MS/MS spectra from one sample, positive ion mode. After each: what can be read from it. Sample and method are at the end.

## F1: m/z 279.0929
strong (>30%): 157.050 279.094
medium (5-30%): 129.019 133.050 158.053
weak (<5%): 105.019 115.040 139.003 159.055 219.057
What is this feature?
Best ion formula, uncertain: C18H16OP+. Some main peaks are unassigned, so the spectrum may be mixed. Elutes at 9.8 min.

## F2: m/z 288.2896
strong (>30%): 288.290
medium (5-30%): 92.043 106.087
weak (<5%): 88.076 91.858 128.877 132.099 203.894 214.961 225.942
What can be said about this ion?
Ion formula C17H38NO2+; adduct and structure open. Elutes at 9.9 min.

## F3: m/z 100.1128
strong (>30%): 55.055 [C4H7+ (loss of C2H7N)] 83.086 [C6H11+ (loss of NH3)] 100.113 [precursor]
medium (5-30%): 58.066 [C3H8N+ (loss of C3H6)] 72.082 [C4H10N+ (loss of C2H4)]
weak (<5%): 63.084 84.089
What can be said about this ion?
Likely Cyclohexylamine, NC1CCCCC1 (C6H13N, [M+H]+). Likely class: Organonitrogen compounds. Elutes at 9.8 min.
Chance of each structure for C6H13N [M+H]+: Cyclohexylamine, NC1CCCCC1, p=71% | not listed, p=29%

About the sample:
Organism or sample type: Homo sapiens
Mass spectrometer: Q Exactive
Run details: material: cultured cells
Study: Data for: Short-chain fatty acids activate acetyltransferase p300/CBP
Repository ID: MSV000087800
